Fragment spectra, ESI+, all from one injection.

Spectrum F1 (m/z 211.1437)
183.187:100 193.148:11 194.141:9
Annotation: Best ion formula, uncertain: C11H19N2O2+. This scan alone may not settle the call. Much of the strong signal is not assigned to this ion. tR 10.0 min.

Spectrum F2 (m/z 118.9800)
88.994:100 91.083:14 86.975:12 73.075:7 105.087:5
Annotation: Reads as inorganic or metal-containing ion. This scan alone may not settle the call. tR 10.0 min.

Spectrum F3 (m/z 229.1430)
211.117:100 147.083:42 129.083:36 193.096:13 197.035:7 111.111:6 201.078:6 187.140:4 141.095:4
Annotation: Best ion formula, uncertain: C12H21O4+. This scan alone may not settle the call. Much of the strong signal is not assigned to this ion. tR 9.9 min.

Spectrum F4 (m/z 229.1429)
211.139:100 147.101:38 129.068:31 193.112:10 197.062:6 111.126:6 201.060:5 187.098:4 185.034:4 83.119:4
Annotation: Best ion formula, uncertain: C12H21O4+. This scan alone may not settle the call. Much of the strong signal is not assigned to this ion. tR 9.9 min.

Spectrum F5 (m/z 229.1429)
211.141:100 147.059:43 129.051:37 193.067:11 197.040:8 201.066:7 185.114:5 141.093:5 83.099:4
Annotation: Best ion formula, uncertain: C12H21O4+. This scan alone may not settle the call. Much of the strong signal is not assigned to this ion. tR 9.9 min.

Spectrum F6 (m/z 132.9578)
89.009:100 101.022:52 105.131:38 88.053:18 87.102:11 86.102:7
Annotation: Reads as inorganic or metal-containing ion. This scan alone may not settle the call. tR 9.9 min.

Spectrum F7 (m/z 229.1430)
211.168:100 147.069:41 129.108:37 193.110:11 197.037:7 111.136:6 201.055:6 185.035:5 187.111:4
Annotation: Composition C12H21O4+; not identified further. This scan alone may not settle the call. Much of the strong signal is not assigned to this ion. tR 9.9 min.

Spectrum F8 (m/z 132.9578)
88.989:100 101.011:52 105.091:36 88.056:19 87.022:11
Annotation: Reads as inorganic or metal-containing ion. This scan alone may not settle the call. tR 9.9 min.

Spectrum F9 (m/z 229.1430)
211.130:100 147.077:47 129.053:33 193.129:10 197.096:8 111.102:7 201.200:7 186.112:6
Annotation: Best ion formula, uncertain: C12H21O4+. This scan alone may not settle the call. tR 10.0 min.

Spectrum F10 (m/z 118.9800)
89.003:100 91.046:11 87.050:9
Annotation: Reads as inorganic or metal-containing ion. This scan alone may not settle the call. tR 10.0 min.

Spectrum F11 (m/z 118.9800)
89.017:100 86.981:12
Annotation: Reads as inorganic or metal-containing ion. This scan alone may not settle the call. tR 10.0 min.

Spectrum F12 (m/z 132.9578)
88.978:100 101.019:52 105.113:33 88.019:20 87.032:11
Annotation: Reads as inorganic or metal-containing ion. This scan alone may not settle the call. tR 9.9 min.

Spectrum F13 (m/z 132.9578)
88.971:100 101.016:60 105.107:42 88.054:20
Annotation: Reads as inorganic or metal-containing ion. This scan alone may not settle the call. tR 9.9 min.

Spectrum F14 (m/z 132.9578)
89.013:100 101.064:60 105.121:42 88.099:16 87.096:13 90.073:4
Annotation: Reads as inorganic or metal-containing ion. This scan alone may not settle the call. tR 10.0 min.

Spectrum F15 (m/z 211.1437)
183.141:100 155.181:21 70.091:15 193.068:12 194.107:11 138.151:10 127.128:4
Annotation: Best ion formula, uncertain: C11H19N2O2+. This scan alone may not settle the call. Much of the strong signal is not assigned to this ion. tR 10.0 min.

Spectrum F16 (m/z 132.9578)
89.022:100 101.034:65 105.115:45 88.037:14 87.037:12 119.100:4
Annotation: Reads as inorganic or metal-containing ion. This scan alone may not settle the call. tR 10.0 min.

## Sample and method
Organism: Homo sapiens
MS platform: LTQ Orbitrap Velos (Thermo Scientific)
This injection: material: maternal plasma
Dataset: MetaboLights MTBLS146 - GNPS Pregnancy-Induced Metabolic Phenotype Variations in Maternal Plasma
